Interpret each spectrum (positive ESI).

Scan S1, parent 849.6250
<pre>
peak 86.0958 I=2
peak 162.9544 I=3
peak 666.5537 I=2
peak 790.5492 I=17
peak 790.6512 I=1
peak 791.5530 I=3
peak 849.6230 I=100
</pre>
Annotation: Mass differences fit C3H9N to 790.5492. Fragments with one fitting formula: 86.0958 C5H12N+. No formula scored well. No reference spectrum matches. Elutes at 10.1 min.

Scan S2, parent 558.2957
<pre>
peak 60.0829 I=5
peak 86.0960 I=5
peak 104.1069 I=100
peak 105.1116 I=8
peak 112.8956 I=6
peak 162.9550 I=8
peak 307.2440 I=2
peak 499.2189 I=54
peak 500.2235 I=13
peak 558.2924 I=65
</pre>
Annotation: A weak lead: LPC 18:2, C26H50NO7P, [M+K]+. Elutes at 9.8 min.
Peak assignments: m/z 558.2924 C26H50KNO7P+ precursor; m/z 499.2189 C23H41KO7P+ (C3H9N lost); m/z 162.9550 C2H5KO4P+; m/z 104.1069 C5H14NO+; m/z 86.0960 C5H12N+

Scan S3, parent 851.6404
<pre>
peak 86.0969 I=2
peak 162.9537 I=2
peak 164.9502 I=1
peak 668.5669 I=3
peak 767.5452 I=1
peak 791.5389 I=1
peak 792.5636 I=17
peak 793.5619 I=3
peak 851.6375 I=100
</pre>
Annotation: Mass differences fit C3H9N to 792.5636. Fragments with one fitting formula: 86.0969 C5H12N+. No formula scored well. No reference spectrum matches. Elutes at 10.0 min.

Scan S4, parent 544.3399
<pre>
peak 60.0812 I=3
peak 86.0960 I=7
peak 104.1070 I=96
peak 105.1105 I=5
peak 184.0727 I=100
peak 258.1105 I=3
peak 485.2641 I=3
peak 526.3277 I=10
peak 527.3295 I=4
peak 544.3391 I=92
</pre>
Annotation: A weak lead: LPC 20:4, C28H50NO7P, [M+H]+. Elutes at 8.5 min.
Peak assignments: m/z 544.3391 C28H51NO7P+ precursor; m/z 526.3277 C28H49NO6P+ (H2O lost); m/z 184.0727 C5H15NO4P+; m/z 104.1070 C5H14NO+; m/z 86.0960 C5H12N+

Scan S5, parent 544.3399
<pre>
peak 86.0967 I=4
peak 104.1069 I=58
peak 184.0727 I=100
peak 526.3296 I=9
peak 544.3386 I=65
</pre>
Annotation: Best ion formula, uncertain: C26H52NNaO7P+. This ion alone may not settle the call. Elutes at 11.8 min.
Peak assignments: m/z 544.3386 C26H52NNaO7P+ precursor; m/z 526.3296 C26H50NNaO6P+ (H2O lost); m/z 104.1069 C5H14NO+; m/z 86.0967 C5H12N+

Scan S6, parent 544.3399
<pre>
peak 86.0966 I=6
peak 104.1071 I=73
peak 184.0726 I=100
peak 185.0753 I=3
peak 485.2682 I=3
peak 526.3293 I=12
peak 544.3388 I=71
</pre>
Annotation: Likely the lipid LPC 20:4 (C28H50NO7P, [M+H]+). Elutes at 9.1 min.
Peak assignments: m/z 544.3388 C28H51NO7P+ precursor; m/z 526.3293 C28H49NO6P+ (H2O lost); m/z 184.0726 C5H15NO4P+; m/z 104.1071 C5H14NO+; m/z 86.0966 C5H12N+

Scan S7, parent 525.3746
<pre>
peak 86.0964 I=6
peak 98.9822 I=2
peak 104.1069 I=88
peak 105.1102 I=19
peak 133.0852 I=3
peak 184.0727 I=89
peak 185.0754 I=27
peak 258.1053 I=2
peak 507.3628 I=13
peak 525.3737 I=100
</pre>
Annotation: Ion formula C26H55NO7P+; adduct and structure open. Class: Glycerophospholipids. What was isolated is the M+1 isotope of that ion. Elutes at 9.2 min.

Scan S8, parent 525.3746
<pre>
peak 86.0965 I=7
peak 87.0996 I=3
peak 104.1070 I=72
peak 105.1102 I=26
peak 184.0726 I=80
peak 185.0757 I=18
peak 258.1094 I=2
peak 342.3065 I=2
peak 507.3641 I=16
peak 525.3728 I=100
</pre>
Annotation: Ion formula C26H55NO7P+; adduct and structure open. Class: Glycerophospholipids. What was isolated is the M+1 isotope of that ion. Elutes at 12.8 min.

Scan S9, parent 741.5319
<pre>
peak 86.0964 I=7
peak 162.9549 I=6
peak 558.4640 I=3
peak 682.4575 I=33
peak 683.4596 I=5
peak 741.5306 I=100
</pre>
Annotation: Mass differences fit C3H9N to 682.4575. Fragments with one fitting formula: 86.0964 C5H12N+. No formula scored well. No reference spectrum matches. Elutes at 11.1 min.

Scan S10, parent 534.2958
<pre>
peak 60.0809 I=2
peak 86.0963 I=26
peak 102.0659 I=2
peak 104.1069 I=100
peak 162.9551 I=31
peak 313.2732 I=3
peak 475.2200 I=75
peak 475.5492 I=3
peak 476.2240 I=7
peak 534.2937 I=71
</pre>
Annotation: A weak lead: LPC 16:0, C24H50NO7P, [M+K]+. Elutes at 11.6 min.
Peak assignments: m/z 534.2937 C24H50KNO7P+ precursor; m/z 475.2200 C21H41KO7P+ (C3H9N lost); m/z 162.9551 C2H5KO4P+; m/z 104.1069 C5H14NO+; m/z 86.0963 C5H12N+

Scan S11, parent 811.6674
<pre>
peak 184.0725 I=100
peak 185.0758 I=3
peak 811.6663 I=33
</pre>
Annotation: A weak lead: SM 42:3;O2, C47H91N2O6P, [M+H]+. Elutes at 8.8 min.
Peak assignments: m/z 811.6663 C47H92N2O6P+ precursor; m/z 184.0725 C5H15NO4P+

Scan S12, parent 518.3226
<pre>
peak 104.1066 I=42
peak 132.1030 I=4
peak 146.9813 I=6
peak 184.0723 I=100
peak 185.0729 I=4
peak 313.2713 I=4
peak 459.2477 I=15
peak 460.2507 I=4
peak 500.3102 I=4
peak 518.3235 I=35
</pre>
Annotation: C26H49NO7P+; most likely C26H48NO7P as [M+H]+. No structure assigned. Class: Glycerophospholipids. Elutes at 12.2 min.
Peak assignments: m/z 518.3235 C26H49NO7P+ precursor; m/z 459.2477 C23H40O7P+ (C3H9N lost); m/z 184.0723 C5H15NO4P+; m/z 104.1066 C5H14NO+

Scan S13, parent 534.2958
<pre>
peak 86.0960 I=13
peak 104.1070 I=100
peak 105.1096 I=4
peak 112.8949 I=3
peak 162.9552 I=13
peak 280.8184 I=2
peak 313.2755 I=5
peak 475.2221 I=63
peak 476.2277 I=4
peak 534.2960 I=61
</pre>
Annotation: Likely the lipid LPC 16:0 (C24H50NO7P, [M+K]+). Elutes at 10.7 min.
Peak assignments: m/z 534.2960 C24H50KNO7P+ precursor; m/z 475.2221 C21H41KO7P+ (C3H9N lost); m/z 162.9552 C2H5KO4P+; m/z 104.1070 C5H14NO+; m/z 86.0960 C5H12N+

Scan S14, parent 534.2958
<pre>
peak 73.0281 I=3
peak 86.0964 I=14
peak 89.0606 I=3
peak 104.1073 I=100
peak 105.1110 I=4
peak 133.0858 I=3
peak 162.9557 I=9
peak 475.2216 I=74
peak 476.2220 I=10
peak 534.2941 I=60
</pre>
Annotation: Likely the lipid LPC 16:0 (C24H50NO7P, [M+K]+). Elutes at 9.6 min.
Peak assignments: m/z 534.2941 C24H50KNO7P+ precursor; m/z 475.2216 C21H41KO7P+ (C3H9N lost); m/z 162.9557 C2H5KO4P+; m/z 104.1073 C5H14NO+; m/z 86.0964 C5H12N+

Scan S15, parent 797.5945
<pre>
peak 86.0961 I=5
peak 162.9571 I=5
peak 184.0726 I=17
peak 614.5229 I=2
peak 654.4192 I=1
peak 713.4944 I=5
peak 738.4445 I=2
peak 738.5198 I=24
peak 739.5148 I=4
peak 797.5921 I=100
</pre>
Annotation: Mass differences fit C3H9N to 738.5198. Fragments with one fitting formula: 86.0961 C5H12N+. No formula scored well. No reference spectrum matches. Elutes at 10.6 min.

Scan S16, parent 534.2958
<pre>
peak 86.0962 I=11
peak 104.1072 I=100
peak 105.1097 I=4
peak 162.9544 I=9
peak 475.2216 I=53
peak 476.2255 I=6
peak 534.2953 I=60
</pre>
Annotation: Likely the lipid LPC 16:0 (C24H50NO7P, [M+K]+). Elutes at 10.2 min.
Peak assignments: m/z 534.2953 C24H50KNO7P+ precursor; m/z 475.2216 C21H41KO7P+ (C3H9N lost); m/z 104.1072 C5H14NO+; m/z 86.0962 C5H12N+

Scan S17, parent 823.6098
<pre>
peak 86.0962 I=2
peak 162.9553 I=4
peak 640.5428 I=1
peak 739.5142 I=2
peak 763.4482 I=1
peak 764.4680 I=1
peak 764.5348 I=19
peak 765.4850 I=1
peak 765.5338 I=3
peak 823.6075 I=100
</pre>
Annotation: Mass differences fit C3H9N to 764.5348. Fragments with one fitting formula: 86.0962 C5H12N+. No formula scored well. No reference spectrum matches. Elutes at 10.3 min.

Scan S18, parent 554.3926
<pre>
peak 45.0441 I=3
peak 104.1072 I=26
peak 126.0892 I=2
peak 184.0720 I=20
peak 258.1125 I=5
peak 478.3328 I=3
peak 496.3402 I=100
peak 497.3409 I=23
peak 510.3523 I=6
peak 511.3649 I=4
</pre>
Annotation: Best ion formula, uncertain: C26H57N3O7P+. Elutes at 12.7 min.
Peak assignments: m/z 510.3523 C25H53NO7P+ (CH4N2 lost); m/z 496.3402 C24H51NO7P+ (C2H6N2 lost); m/z 258.1125 C15H16NO3+; m/z 104.1072 C5H14NO+

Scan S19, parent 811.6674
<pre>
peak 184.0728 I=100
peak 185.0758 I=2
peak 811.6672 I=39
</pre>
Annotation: C47H92N2O6P+; most likely C47H91N2O6P as [M+H]+. No structure assigned. Class: Sphingolipids. Elutes at 9.9 min.
Peak assignments: m/z 811.6672 C47H92N2O6P+ precursor; m/z 184.0728 C5H15NO4P+

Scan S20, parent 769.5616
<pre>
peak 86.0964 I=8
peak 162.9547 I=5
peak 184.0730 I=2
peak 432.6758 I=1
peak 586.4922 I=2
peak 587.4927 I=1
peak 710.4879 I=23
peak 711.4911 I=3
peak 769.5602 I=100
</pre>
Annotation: Mass differences fit C3H9N to 710.4879. Fragments with one fitting formula: 86.0964 C5H12N+. No formula scored well. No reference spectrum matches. Elutes at 10.7 min.

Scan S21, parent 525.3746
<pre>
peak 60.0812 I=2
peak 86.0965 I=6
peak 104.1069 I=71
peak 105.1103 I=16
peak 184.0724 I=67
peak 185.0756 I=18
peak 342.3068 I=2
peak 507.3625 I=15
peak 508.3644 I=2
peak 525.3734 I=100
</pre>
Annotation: Ion formula C26H55NO7P+; adduct and structure open. Class: Glycerophospholipids. What was isolated is the M+1 isotope of that ion. Elutes at 12.2 min.

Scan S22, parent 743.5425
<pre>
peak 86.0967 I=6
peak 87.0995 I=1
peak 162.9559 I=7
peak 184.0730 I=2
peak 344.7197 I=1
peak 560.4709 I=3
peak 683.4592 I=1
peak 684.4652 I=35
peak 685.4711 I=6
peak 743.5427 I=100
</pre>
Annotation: A weak lead: PC 31:0, C39H78NO8P, [M+Na]+. What was isolated is the M+1 isotope of that ion. Elutes at 10.3 min.

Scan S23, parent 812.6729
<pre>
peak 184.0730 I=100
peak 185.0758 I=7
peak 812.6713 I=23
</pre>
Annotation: [M+H]+ of SM 42:3;O2, C47H91N2O6P. What was isolated is the M+1 isotope of that ion. Elutes at 10.2 min.

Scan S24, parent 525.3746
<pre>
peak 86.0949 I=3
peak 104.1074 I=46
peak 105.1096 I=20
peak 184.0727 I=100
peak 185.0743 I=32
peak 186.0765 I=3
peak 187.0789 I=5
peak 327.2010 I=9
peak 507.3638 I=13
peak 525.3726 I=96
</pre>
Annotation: Ion formula C26H55NO7P+; adduct and structure open. Class: Glycerophospholipids. What was isolated is the M+1 isotope of that ion. Elutes at 9.9 min.

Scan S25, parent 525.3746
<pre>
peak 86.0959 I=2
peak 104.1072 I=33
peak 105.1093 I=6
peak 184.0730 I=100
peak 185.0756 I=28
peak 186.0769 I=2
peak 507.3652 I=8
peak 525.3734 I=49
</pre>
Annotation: Ion formula C26H55NO7P+; adduct and structure open. Class: Glycerophospholipids. What was isolated is the M+1 isotope of that ion. Elutes at 11.3 min.

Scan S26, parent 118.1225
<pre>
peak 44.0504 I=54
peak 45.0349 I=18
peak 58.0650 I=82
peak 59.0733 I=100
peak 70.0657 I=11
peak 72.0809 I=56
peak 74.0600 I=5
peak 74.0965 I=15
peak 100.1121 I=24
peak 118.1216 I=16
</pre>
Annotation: Likely N,N-Diethylethanolamine, CCN(CC)CCO (C6H15NO, [M+H]+). Class: Organonitrogen compounds. Elutes at 11.9 min.
Peak assignments: m/z 118.1216 C6H16NO+ precursor; m/z 100.1121 C6H14N+ (H2O lost); m/z 74.0965 C4H12N+ (C2H4O lost); m/z 74.0600 C3H8NO+ (C3H8 lost); m/z 72.0809 C4H10N+ (C2H6O lost); m/z 70.0657 C4H8N+ (C2H8O lost); m/z 58.0650 C3H8N+ (C3H8O lost); m/z 44.0504 C2H6N+ (C4H10O lost)
Structure candidates for C6H15NO [M+H]+, most likely first: N,N-Diethylethanolamine, CCN(CC)CCO 0.80; other 0.20

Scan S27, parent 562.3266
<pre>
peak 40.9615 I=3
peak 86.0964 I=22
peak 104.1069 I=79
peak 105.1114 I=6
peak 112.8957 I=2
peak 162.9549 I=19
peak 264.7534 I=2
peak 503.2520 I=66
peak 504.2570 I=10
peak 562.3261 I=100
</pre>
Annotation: Likely the lipid LPC 18:0 (C26H54NO7P, [M+K]+). Elutes at 10.9 min.
Peak assignments: m/z 562.3261 C26H54KNO7P+ precursor; m/z 503.2520 C23H45KO7P+ (C3H9N lost); m/z 162.9549 C2H5KO4P+; m/z 104.1069 C5H14NO+; m/z 86.0964 C5H12N+

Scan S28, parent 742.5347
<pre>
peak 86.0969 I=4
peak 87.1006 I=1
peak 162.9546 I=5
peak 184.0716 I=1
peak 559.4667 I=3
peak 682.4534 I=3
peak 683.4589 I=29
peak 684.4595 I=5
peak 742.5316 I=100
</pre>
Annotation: C39H78NNaO8P+; most likely C39H78NO8P as [M+Na]+. No structure assigned. Class: Glycerophospholipids. Elutes at 11.1 min.
Peak assignments: m/z 742.5316 C39H78NNaO8P+ precursor; m/z 683.4589 C36H69NaO8P+ (C3H9N lost); m/z 86.0969 C5H12N+

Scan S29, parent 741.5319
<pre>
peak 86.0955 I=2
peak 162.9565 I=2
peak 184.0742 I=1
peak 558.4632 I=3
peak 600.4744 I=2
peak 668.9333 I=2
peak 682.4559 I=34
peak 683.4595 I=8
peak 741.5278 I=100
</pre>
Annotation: Mass differences fit C3H9N to 682.4559. Fragments with one fitting formula: 86.0955 C5H12N+. No formula scored well. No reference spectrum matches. Elutes at 9.9 min.

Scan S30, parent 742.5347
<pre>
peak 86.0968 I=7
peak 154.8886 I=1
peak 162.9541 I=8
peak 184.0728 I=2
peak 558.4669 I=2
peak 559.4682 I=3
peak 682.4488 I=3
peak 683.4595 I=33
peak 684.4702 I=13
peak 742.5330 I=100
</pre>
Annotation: C39H78NNaO8P+; most likely C39H78NO8P as [M+Na]+. No structure assigned. Class: Glycerophospholipids. Elutes at 10.4 min.
Peak assignments: m/z 742.5330 C39H78NNaO8P+ precursor; m/z 683.4595 C36H69NaO8P+ (C3H9N lost); m/z 86.0968 C5H12N+

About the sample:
Organism or sample type: Homo sapiens
Instrument: 6545 Q-TOF LC/MS
Study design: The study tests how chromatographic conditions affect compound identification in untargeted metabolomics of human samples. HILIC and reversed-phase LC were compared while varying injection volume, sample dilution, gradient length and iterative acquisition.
Sample metadata: dose: 15 uL injection
Data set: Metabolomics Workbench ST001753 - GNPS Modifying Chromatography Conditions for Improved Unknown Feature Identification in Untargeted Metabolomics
Tags: GNPS
